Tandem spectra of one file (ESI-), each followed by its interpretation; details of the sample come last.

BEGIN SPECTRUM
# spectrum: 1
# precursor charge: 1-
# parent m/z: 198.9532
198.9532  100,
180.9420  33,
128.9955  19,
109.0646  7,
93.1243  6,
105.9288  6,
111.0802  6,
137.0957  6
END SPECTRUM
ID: Likely inorganic or metal-containing ion. This scan alone may not settle the call. (p = 0.78). It comes off at 26.2 min. Energy setting: 35.

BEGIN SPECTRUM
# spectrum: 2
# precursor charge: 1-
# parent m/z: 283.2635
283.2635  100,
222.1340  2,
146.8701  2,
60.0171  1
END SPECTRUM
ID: Composition C18H35O2-; not identified further. It comes off at 25.8 min. Energy setting: 35.

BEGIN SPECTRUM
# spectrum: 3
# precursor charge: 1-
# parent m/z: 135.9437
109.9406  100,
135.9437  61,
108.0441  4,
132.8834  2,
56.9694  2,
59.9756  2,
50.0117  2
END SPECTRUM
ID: Likely inorganic or metal-containing ion. (p = 0.65). It comes off at 25.7 min. Energy setting: 35.

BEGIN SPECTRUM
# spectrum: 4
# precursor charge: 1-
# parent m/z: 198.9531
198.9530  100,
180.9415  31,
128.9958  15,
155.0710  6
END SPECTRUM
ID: Likely inorganic or metal-containing ion. This scan alone may not settle the call. (p = 0.78). It comes off at 26.6 min. Energy setting: 35.

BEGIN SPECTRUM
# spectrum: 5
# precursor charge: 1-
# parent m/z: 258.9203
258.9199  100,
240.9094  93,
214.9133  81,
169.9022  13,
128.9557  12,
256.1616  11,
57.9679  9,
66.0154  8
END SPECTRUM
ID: Likely inorganic or metal-containing ion. (p = 0.65). It comes off at 26.7 min. Energy setting: 35.

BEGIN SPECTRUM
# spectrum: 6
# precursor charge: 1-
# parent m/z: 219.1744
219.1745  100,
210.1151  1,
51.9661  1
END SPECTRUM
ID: Best ion formula, uncertain: C15H23O-. This scan alone may not settle the call. It comes off at 26.9 min. Energy setting: 35.

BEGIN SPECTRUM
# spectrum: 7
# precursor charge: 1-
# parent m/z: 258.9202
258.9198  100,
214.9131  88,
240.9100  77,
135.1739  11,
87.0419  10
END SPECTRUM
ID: Likely inorganic or metal-containing ion. (p = 0.65). It comes off at 27.5 min. Energy setting: 35.

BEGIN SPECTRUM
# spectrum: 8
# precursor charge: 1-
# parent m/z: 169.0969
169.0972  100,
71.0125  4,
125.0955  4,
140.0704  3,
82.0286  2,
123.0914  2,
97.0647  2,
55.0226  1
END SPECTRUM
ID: Composition C8H13N2O2-; not identified further. This scan alone may not settle the call. It comes off at 27.3 min. Energy setting: 35.

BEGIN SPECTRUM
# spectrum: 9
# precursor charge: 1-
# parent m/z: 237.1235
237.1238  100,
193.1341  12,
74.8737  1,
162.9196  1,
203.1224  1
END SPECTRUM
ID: Best ion formula, uncertain: C12H17N2O3-. (p = 0.90). It comes off at 25.9 min. Energy setting: 35.
Assigned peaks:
- m/z 193.1341 C11H17N2O- (loss of CO2)
- m/z 237.1238 precursor

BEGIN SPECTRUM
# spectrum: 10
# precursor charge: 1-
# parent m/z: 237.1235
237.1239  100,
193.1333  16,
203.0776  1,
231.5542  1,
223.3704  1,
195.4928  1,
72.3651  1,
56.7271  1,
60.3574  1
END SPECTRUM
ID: Best ion formula, uncertain: C12H17N2O3-. This scan alone may not settle the call. It comes off at 25.5 min. Energy setting: 35.

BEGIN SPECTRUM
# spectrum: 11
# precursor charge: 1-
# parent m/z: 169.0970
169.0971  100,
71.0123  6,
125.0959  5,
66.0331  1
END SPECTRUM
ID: Best ion formula, uncertain: C8H13N2O2-. The call may need more than this one scan. It comes off at 26.5 min. Energy setting: 35.

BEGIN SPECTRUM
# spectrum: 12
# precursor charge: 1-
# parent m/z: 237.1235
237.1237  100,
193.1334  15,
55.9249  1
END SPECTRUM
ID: Best ion formula, uncertain: C12H17N2O3-. This scan alone may not settle the call. It comes off at 27.5 min. Energy setting: 35.

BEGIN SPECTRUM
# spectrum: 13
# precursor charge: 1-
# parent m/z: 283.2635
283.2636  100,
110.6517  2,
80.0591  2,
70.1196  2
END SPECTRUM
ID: Composition C18H35O2-; not identified further. This scan alone may not settle the call. It comes off at 26.2 min. Energy setting: 35.

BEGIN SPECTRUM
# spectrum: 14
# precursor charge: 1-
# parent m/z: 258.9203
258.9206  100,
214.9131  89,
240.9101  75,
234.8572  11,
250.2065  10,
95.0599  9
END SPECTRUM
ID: Likely inorganic or metal-containing ion. (p = 0.65). It comes off at 26.3 min. Energy setting: 35.

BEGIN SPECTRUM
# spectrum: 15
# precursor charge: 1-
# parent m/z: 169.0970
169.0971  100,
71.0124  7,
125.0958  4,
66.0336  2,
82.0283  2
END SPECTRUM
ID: Best ion formula, uncertain: C8H13N2O2-. The call may need more than this one scan. It comes off at 26.9 min. Energy setting: 35.

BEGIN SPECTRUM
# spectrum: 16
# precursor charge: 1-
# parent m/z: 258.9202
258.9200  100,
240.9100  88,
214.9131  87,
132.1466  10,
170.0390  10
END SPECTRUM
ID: Likely inorganic or metal-containing ion. (p = 0.65). It comes off at 27.1 min. Energy setting: 35.

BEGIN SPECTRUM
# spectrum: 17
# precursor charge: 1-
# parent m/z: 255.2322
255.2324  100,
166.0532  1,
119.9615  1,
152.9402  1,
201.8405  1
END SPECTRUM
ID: Composition C16H31O2-; not identified further. It comes off at 25.4 min. Energy setting: 35.

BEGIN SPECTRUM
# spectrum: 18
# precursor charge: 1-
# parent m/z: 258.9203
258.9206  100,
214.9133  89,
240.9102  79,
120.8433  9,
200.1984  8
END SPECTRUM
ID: Likely inorganic or metal-containing ion. This scan alone may not settle the call. (p = 0.78). It comes off at 25.9 min. Energy setting: 35.

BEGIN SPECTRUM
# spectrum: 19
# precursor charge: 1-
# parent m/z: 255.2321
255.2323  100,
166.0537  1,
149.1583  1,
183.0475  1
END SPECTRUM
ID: Composition C16H31O2-; not identified further. It comes off at 27.0 min. Energy setting: 35.

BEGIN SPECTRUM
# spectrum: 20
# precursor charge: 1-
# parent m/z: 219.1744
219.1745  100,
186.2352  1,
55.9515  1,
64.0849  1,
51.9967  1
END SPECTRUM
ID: Best ion formula, uncertain: C15H23O-. It comes off at 26.5 min. Energy setting: 35.

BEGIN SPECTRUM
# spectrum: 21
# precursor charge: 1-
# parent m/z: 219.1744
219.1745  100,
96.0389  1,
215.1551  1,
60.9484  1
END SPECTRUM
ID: Best ion formula, uncertain: C15H23O-. It comes off at 26.2 min. Energy setting: 35.

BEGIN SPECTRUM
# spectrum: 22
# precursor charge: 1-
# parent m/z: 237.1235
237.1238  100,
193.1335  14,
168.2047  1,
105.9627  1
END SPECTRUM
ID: Best ion formula, uncertain: C12H17N2O3-. This scan alone may not settle the call. (p = 0.70). It comes off at 27.1 min. Energy setting: 35.
Assigned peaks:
- m/z 193.1335 C11H17N2O- (loss of CO2)
- m/z 237.1238 precursor

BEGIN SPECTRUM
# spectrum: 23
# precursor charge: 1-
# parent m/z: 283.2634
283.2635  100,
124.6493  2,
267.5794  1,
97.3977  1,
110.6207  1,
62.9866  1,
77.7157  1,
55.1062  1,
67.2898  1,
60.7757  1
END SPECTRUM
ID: Composition C18H35O2-; not identified further. This scan alone may not settle the call. It comes off at 25.4 min. Energy setting: 35.

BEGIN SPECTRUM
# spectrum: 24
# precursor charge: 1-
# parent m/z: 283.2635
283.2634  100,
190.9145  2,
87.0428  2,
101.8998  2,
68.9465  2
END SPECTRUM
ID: C18H35O2-; most likely C18H36O2 as [M-H]-. No structure assigned. It comes off at 27.3 min. Energy setting: 35.

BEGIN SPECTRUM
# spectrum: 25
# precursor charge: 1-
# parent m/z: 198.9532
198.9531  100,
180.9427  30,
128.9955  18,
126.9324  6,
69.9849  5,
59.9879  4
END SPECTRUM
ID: Likely inorganic or metal-containing ion. (p = 0.65). It comes off at 25.4 min. Energy setting: 35.

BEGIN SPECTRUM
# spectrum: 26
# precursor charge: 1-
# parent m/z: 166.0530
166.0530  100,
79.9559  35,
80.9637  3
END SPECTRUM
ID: Likely inorganic or metal-containing ion. This scan alone may not settle the call. (p = 0.78). It comes off at 27.3 min. Energy setting: 35.

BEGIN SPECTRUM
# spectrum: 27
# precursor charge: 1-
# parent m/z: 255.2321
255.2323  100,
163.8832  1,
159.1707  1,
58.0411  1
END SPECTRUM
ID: Composition C16H31O2-; not identified further. It comes off at 26.6 min. Energy setting: 35.

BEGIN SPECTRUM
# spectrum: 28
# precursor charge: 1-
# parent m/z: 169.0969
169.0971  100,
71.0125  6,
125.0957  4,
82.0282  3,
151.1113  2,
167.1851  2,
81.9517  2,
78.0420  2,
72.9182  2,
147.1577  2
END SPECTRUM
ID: Best ion formula, uncertain: C8H13N2O2-. The call may need more than this one scan. It comes off at 27.7 min. Energy setting: 35.

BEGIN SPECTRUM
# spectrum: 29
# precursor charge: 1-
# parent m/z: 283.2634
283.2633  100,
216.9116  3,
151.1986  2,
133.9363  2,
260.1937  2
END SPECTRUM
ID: Composition C18H35O2-; not identified further. It comes off at 26.9 min. Energy setting: 35.

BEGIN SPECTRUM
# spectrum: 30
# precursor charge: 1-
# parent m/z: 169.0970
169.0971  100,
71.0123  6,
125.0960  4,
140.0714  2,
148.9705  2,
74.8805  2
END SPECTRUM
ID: Composition C8H13N2O2-; not identified further. This scan alone may not settle the call. It comes off at 25.7 min. Energy setting: 35.

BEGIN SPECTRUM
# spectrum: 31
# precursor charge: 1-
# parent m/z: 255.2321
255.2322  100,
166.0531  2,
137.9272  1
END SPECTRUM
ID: Composition C16H31O2-; not identified further. This scan alone may not settle the call. It comes off at 27.4 min. Energy setting: 35.

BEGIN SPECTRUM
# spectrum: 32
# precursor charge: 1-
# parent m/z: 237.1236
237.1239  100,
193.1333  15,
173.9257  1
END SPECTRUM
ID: Best ion formula, uncertain: C12H17N2O3-. This scan alone may not settle the call. It comes off at 26.3 min. Energy setting: 35.

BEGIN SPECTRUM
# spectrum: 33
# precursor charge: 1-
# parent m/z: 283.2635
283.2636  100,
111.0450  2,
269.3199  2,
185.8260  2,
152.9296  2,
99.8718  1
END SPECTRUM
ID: Composition C18H35O2-; not identified further. It comes off at 26.5 min. Energy setting: 35.

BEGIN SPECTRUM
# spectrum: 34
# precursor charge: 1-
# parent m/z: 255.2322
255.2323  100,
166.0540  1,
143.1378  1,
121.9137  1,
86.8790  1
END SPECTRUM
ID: Composition C16H31O2-; not identified further. It comes off at 26.2 min. Energy setting: 35.

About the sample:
Sample origin: Mus musculus
Acquired on: Thermo Q Exactive Orbitrap
Method: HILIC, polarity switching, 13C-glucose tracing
Material: placenta
Genotype: wild type
Run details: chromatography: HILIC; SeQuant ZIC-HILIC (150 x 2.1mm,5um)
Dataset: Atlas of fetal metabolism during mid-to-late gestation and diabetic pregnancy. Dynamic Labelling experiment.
